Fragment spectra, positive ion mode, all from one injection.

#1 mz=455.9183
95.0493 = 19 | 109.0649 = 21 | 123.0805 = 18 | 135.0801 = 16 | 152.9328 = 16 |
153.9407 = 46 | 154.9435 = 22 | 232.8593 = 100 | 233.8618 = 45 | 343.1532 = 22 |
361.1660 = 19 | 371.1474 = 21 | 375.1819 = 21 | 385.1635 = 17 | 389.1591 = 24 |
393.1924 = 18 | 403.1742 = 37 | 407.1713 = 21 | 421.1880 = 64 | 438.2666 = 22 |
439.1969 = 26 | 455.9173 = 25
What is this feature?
Fragments with one fitting formula: 123.0805 C8H11O+, 109.0649 C7H9O+, 95.0493 C6H7O+. Formula: undetermined. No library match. RT = 6.4 min

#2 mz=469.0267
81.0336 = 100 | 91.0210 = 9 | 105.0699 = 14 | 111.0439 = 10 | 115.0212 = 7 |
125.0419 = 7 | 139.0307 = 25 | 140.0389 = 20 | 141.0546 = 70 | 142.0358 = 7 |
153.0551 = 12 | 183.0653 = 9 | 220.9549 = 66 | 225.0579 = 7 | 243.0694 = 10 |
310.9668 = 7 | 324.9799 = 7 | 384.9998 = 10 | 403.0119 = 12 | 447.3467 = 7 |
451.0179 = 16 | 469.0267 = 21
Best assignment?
Fragments with one fitting formula: 153.0551 C8H9O3+, 141.0546 C7H9O3+, 105.0699 C8H9+, 81.0336 C5H5O+. Formula: undetermined. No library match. RT = 6.5 min

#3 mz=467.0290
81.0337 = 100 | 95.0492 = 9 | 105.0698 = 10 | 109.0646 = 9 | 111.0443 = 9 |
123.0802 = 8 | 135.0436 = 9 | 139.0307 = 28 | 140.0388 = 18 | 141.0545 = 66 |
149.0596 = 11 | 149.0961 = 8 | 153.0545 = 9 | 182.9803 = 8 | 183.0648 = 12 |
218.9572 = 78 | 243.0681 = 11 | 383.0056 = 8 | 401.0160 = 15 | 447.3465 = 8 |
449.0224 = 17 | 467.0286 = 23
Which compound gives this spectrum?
Fragments with one fitting formula: 153.0545 C8H9O3+, 149.0961 C10H13O+, 141.0545 C7H9O3+, 111.0443 C6H7O2+, 105.0698 C8H9+, 95.0492 C6H7O+, 81.0337 C5H5O+. Tentative formulas, best first: C19H13ClFN2O9+ (92% of fragment height). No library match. RT = 6.5 min

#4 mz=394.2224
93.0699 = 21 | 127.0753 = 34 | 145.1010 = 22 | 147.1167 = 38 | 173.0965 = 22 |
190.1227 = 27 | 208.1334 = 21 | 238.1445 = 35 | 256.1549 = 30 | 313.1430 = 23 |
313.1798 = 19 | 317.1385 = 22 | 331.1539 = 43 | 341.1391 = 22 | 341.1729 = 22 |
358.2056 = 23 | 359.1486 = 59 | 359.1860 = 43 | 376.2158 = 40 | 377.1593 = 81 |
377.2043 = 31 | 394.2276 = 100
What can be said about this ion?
Neutral losses: H2O + NH3 to 359.1860. Fragments with one fitting formula: 147.1167 C11H15+, 127.0753 C7H11O2+, 93.0699 C7H9+. Formula: undetermined. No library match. RT = 6.5 min

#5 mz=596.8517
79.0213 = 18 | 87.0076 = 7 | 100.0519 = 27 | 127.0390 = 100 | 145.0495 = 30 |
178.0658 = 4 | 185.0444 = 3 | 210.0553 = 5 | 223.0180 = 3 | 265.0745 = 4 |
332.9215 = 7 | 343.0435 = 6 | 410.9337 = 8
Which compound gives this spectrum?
Fragments with one fitting formula: 127.0390 C6H7O3+, 87.0076 C3H3O3+. Formula: undetermined. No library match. RT = 6.6 min

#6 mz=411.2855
81.0701 = 6 (C6H9+) | 83.0493 = 5 (C5H7O+) | 95.0491 = 5 (C6H7O+) | 97.0648 = 5 (C6H9O+) | 107.0857 = 5 (C8H11+) |
109.0649 = 5 (C7H9O+) | 119.0855 = 5 (C9H11+) | 123.0805 = 6 (C8H11O+) | 127.0389 = 33 (C6H7O3+) | 133.1012 = 5 |
135.0806 = 5 | 145.0497 = 22 (C6H9O4+) | 145.1014 = 6 | 149.0961 = 5 (C10H13O+) | 157.1010 = 8 (C12H13+) |
358.1733 = 5 | 361.1662 = 5 | 375.2604 = 7 | 376.1858 = 7 | 393.2748 = 39 (C22H37N2O4+ (loss of H2O)) |
394.1931 = 6 | 411.2854 = 100 (C22H39N2O5+ precursor)
What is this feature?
Ion formula probably C22H39N2O5+. RT = 6.7 min

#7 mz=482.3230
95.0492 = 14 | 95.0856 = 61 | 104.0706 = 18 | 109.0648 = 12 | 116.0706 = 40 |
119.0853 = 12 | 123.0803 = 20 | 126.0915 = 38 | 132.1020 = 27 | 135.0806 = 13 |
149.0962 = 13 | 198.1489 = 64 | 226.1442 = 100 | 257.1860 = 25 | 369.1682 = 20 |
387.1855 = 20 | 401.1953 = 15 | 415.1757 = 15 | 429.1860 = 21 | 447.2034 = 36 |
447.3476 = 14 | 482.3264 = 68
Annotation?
Fragments with one fitting formula: 149.0962 C10H13O+, 132.1020 C6H14NO2+, 126.0915 C7H12NO+, 123.0803 C8H11O+, 119.0853 C9H11+, 116.0706 C5H10NO2+, 109.0648 C7H9O+, 104.0706 C4H10NO2+, 95.0856 C7H11+, 95.0492 C6H7O+. Tentative formulas, best first: C25H44N3O6+ (70% of fragment height). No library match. RT = 6.7 min

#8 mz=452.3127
86.0601 = 37 (C4H8NO+) | 95.0856 = 42 (C7H11+) | 123.0802 = 22 (C8H11O+) | 126.0914 = 50 (C7H12NO+) | 132.1020 = 34 (C6H14NO2+) |
154.1225 = 15 (C9H16NO+) | 168.1384 = 71 (C10H18NO+) | 196.1333 = 100 (C11H18NO2+) | 257.1861 = 35 (C13H25N2O3+) | 357.1719 = 17 |
371.1863 = 16 | 380.2596 = 13 | 385.1666 = 18 | 398.2697 = 52 | 399.1813 = 23 |
403.1759 = 13 | 410.3033 = 13 | 416.2815 = 26 | 417.1934 = 39 | 434.2918 = 19 |
435.2090 = 25 | 452.3143 = 99 (C24H42N3O5+ precursor)
What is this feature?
Ion formula probably C24H42N3O5+. RT = 6.7 min

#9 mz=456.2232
105.0699 = 31 (C8H9+) | 109.0649 = 42 (C7H9O+) | 123.0805 = 30 (C8H11O+) | 133.1013 = 31 | 135.0806 = 36 |
145.1013 = 31 | 177.0912 = 29 (C11H13O2+) | 287.1271 = 26 | 315.1593 = 33 (C19H23O4+) | 325.1436 = 33 (C20H21O4+) |
343.1534 = 52 (C20H23O5+) | 361.1642 = 37 (C20H25O6+ (loss of C2H9NO3)) | 371.1490 = 27 (C21H23O6+ (loss of CH11NO3)) | 375.1808 = 35 (C21H27O6+ (loss of CH7NO3)) | 379.1751 = 28 (C20H27O7+ (loss of C2H7NO2)) |
389.1543 = 54 | 393.1913 = 36 (C21H29O7+ (loss of CH5NO2)) | 403.1707 = 50 | 407.1709 = 44 (C21H27O8+ (loss of CH7NO)) | 421.1827 = 100 |
439.2007 = 44 | 456.2228 = 33 (C22H34NO9+ precursor)
Identity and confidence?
Likely formula C22H30O9 ([M+NH4]+, ion C22H34NO9+). RT = 6.8 min

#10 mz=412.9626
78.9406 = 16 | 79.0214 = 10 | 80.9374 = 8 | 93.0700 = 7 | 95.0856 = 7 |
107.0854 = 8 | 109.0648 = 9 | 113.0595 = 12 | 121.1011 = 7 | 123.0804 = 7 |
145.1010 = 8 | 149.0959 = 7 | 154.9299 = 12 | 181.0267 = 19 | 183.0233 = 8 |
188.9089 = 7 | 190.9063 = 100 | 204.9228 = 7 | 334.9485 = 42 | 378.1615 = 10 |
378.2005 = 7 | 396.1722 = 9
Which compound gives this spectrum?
Fragments with one fitting formula: 123.0804 C8H11O+, 109.0648 C7H9O+, 107.0854 C8H11+, 95.0856 C7H11+, 93.0700 C7H9+. Formula: undetermined. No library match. RT = 6.9 min

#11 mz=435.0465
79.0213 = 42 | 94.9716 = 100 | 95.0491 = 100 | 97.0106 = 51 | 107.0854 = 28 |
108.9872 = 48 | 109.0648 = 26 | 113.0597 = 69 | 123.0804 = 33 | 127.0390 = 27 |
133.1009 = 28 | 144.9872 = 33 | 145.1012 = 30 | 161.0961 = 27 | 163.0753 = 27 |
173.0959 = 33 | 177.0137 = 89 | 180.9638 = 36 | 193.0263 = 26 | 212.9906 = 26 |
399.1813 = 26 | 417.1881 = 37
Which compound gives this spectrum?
Fragments with one fitting formula: 127.0390 C6H7O3+, 123.0804 C8H11O+, 113.0597 C6H9O2+, 109.0648 C7H9O+, 107.0854 C8H11+, 95.0491 C6H7O+. Formula: undetermined. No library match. RT = 6.9 min

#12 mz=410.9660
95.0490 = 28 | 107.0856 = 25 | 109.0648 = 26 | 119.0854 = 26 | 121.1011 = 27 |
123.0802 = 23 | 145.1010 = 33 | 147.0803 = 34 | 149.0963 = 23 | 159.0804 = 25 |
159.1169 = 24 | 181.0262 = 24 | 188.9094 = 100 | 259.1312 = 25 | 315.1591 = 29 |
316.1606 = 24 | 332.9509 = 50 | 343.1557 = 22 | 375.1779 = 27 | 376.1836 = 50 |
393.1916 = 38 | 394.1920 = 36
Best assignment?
Fragments with one fitting formula: 159.1169 C12H15+, 149.0963 C10H13O+, 119.0854 C9H11+, 109.0648 C7H9O+, 107.0856 C8H11+, 95.0490 C6H7O+. Formula: undetermined. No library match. RT = 6.9 min

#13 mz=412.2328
201.1275 = 33 (C14H17O+) | 257.1533 = 61 | 275.1637 = 32 (C17H23O3+) | 285.1491 = 32 (C18H21O3+) | 299.1273 = 31 (C18H19O4+) |
299.1636 = 44 (C19H23O3+) | 303.1582 = 35 (C18H23O4+) | 317.1378 = 45 (C18H21O5+ (loss of C3H13NO2)) | 317.1748 = 34 (C19H25O4+ (loss of C2H9NO3)) | 327.1595 = 45 (C20H23O4+ (loss of CH11NO3)) |
331.1536 = 42 (C19H23O5+ (loss of C2H11NO2)) | 331.1908 = 32 (C20H27O4+ (loss of CH7NO3)) | 335.1485 = 32 (C18H23O6+ (loss of C3H11NO)) | 345.1331 = 32 | 345.1705 = 42 (C20H25O5+ (loss of CH9NO2)) |
349.1642 = 34 (C19H25O6+ (loss of C2H9NO)) | 359.1476 = 36 | 359.1860 = 54 (C21H27O5+ (loss of 2 H2O + NH3)) | 363.1432 = 35 | 377.1590 = 100 |
377.1973 = 73 (C21H29O6+ (loss of H2O + NH3)) | 395.1652 = 72
Which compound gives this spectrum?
Likely formula C21H30O7 ([M+NH4]+, ion C21H34NO7+). RT = 6.9 min

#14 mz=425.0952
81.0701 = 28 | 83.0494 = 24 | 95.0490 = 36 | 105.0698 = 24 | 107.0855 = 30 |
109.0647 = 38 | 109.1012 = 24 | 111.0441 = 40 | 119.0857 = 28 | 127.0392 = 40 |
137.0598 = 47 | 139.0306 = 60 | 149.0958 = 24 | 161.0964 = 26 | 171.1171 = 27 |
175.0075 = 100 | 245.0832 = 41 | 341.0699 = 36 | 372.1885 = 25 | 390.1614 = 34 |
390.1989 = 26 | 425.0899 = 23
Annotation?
Fragments with one fitting formula: 171.1171 C13H15+, 127.0392 C6H7O3+, 119.0857 C9H11+, 111.0441 C6H7O2+, 109.1012 C8H13+, 109.0647 C7H9O+, 107.0855 C8H11+, 105.0698 C8H9+, 83.0494 C5H7O+, 81.0701 C6H9+. Formula: undetermined. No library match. RT = 6.9 min

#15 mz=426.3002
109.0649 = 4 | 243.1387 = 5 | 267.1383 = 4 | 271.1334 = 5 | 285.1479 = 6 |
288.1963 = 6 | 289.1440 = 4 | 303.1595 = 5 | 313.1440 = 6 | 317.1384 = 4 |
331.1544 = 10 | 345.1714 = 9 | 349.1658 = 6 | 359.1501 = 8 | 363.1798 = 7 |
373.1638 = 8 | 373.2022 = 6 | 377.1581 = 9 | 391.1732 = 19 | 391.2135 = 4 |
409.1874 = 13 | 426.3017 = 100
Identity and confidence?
Fragments with one fitting formula: 109.0649 C7H9O+. Formula: undetermined. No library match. RT = 6.9 min

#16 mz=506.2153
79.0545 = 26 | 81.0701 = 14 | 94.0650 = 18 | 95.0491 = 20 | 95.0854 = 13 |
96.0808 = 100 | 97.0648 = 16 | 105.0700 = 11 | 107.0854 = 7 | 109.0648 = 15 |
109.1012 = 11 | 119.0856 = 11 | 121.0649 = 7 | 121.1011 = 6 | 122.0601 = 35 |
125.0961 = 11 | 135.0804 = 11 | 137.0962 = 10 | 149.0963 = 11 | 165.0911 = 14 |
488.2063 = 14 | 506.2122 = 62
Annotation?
Neutral losses: H2O to 488.2063. Tentative formulas, best first: C22H37NO10P+ (100% of fragment height); C29H32NO7+ (100% of fragment height); C27H33NNaO7+ (100% of fragment height). If C22H37NO10P+: assigned ions: 488.2063 C22H35NO9P+, 165.0911 C10H13O2+, 149.0963 C10H13O+, 137.0962 C9H13O+, 125.0961 C8H13O+, 122.0601 C7H8NO+, 121.0649 C8H9O+, 119.0856 C9H11+, 109.1012 C8H13+, 109.0648 C7H9O+, 107.0854 C8H11+, 105.0700 C8H9+, 97.0648 C6H9O+, 96.0808 C6H10N+, 95.0854 C7H11+, 95.0491 C6H7O+, 94.0650 C6H8N+, 81.0701 C6H9+, 79.0545 C6H7+. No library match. RT = 7.0 min

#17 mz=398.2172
145.1012 = 23 | 161.0967 = 23 (C11H13O+) | 201.1276 = 21 (C14H17O+) | 203.1068 = 21 (C13H15O2+) | 225.1273 = 20 |
243.1378 = 25 | 257.1534 = 33 (C17H21O2+) | 285.1483 = 40 (C18H21O3+) | 289.1429 = 27 (C17H21O4+) | 299.1637 = 21 (C19H23O3+ (loss of CH9NO4)) |
303.1584 = 43 (C18H23O4+ (loss of C2H9NO3)) | 313.1422 = 22 (C19H21O4+ (loss of CH11NO3)) | 317.1744 = 42 (C19H25O4+ (loss of CH7NO3)) | 321.1699 = 30 (C18H25O5+ (loss of C2H7NO2)) | 331.1537 = 39 (C19H23O5+ (loss of CH9NO2)) |
335.1471 = 22 | 345.1699 = 47 (C20H25O5+ (loss of 2 H2O + NH3)) | 349.1650 = 46 (C19H25O6+ (loss of CH7NO)) | 363.1424 = 25 | 363.1802 = 100 (C20H27O6+ (loss of H2O + NH3)) |
381.1475 = 40 | 381.1952 = 54
Best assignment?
Likely formula C20H28O7 ([M+NH4]+, ion C20H32NO7+). A better scan would help confirm this. RT = 7.1 min

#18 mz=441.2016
107.0857 = 3 | 121.0647 = 3 | 124.0759 = 4 | 129.0546 = 3 | 174.0549 = 18 (C10H8NO2+) |
200.0701 = 13 (C12H10NO2+) | 214.0859 = 4 (C13H12NO2+) | 242.0809 = 55 (C14H12NO3+) | 244.0963 = 9 (C14H14NO3+) | 256.0955 = 6 |
260.0915 = 3 | 274.1074 = 7 (C15H16NO4+) | 276.1221 = 7 (C15H18NO4+) | 284.0913 = 54 (C16H14NO4+) | 286.1070 = 20 (C16H16NO4+) |
300.1235 = 3 | 316.1176 = 100 (C17H18NO5+) | 318.1347 = 6 (C17H20NO5+) | 367.1639 = 12 (C21H23N2O4+ (loss of C3H6O2)) | 406.1941 = 3 |
409.1760 = 12 (C23H25N2O5+ (loss of CH4O)) | 441.1986 = 12 (C24H29N2O6+ precursor)
What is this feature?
Ion formula probably C24H29N2O6+. RT = 7.1 min.
Chance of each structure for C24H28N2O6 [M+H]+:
0.19 Jerantinine B Acetate, CCC12CC(C(=O)OC)=C3Nc4cc(OC)c(OC(C)=O)cc4C34CCN(CC3OC31)C42
0.81 not listed

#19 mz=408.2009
109.0647 = 30 (C7H9O+) | 119.0856 = 27 (C9H11+) | 128.0705 = 37 | 133.1009 = 26 | 145.1014 = 35 |
156.0656 = 36 (C7H10NO3+) | 161.0964 = 27 (C11H13O+) | 285.1491 = 25 (C18H21O3+) | 313.1434 = 42 (C19H21O4+ (loss of C2H9NO3)) | 327.1584 = 44 (C20H23O4+ (loss of CH7NO3)) |
327.1955 = 29 | 331.1544 = 36 (C19H23O5+ (loss of C2H7NO2)) | 341.1388 = 25 (C20H21O5+ (loss of CH9NO2)) | 345.1688 = 44 (C20H25O5+ (loss of CH5NO2)) | 355.1903 = 38 |
359.1491 = 40 (C20H23O6+ (loss of CH7NO)) | 373.1621 = 97 | 373.2025 = 55 | 390.1913 = 37 (C21H28NO6+ (loss of H2O)) | 391.1724 = 100 |
391.2133 = 34 | 408.2005 = 48 (C21H30NO7+ precursor)
What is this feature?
Composition C21H30NO7+; not identified further. RT = 7.3 min

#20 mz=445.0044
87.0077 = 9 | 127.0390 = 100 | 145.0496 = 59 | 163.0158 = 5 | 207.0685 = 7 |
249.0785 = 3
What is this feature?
Fragments with one fitting formula: 127.0390 C6H7O3+, 87.0077 C3H3O3+. Formula: undetermined. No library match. RT = 7.4 min

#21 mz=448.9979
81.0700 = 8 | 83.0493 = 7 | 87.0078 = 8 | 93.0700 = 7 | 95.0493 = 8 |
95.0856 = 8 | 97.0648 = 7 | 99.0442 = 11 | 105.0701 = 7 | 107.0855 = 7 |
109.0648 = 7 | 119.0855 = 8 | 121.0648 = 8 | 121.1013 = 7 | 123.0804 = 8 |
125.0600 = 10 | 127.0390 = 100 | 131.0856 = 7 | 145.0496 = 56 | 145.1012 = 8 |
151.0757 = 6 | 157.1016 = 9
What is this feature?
Fragments with one fitting formula: 157.1016 C12H13+, 151.0757 C9H11O2+, 131.0856 C10H11+, 127.0390 C6H7O3+, 125.0600 C7H9O2+, 123.0804 C8H11O+, 121.0648 C8H9O+, 119.0855 C9H11+, 109.0648 C7H9O+, 107.0855 C8H11+, 105.0701 C8H9+, 99.0442 C5H7O2+, 97.0648 C6H9O+, 95.0856 C7H11+, 95.0493 C6H7O+, 93.0700 C7H9+, 87.0078 C3H3O3+, 83.0493 C5H7O+, 81.0700 C6H9+. Formula: undetermined. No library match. RT = 7.4 min

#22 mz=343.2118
81.0701 = 11 (C6H9+) | 93.0699 = 15 (C7H9+) | 95.0855 = 10 (C7H11+) | 105.0698 = 10 (C8H9+) | 107.0856 = 12 (C8H11+) |
111.0804 = 100 (C7H11O+) | 119.0855 = 11 (C9H11+) | 121.1011 = 10 | 135.0805 = 10 | 139.1118 = 19 (C9H15O+) |
145.1017 = 10 | 149.0962 = 11 (C10H13O+) | 163.0758 = 10 (C10H11O2+) | 165.0911 = 20 (C10H13O2+) | 171.1164 = 10 (C13H15+) |
181.0860 = 39 (C10H13O3+) | 195.1015 = 77 (C11H15O3+) | 247.1698 = 12 (C16H23O2+ (loss of C2H8O4)) | 257.1534 = 12 (C17H21O2+ (loss of CH10O4)) | 275.1641 = 28 (C17H23O3+ (loss of CH8O3)) |
293.1746 = 15 (C17H25O4+ (loss of CH6O2)) | 307.1901 = 33 (C18H27O4+ (loss of 2 H2O))
Which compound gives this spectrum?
Likely formula C18H30O6 ([M+H]+, ion C18H31O6+). RT = 7.5 min

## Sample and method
Source given for the study: environmental samples
Acquired on: Q Exactive
Sample: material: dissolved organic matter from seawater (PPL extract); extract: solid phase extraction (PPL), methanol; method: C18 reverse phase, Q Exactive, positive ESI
Dataset: Lab ETNP 2017 and 2018
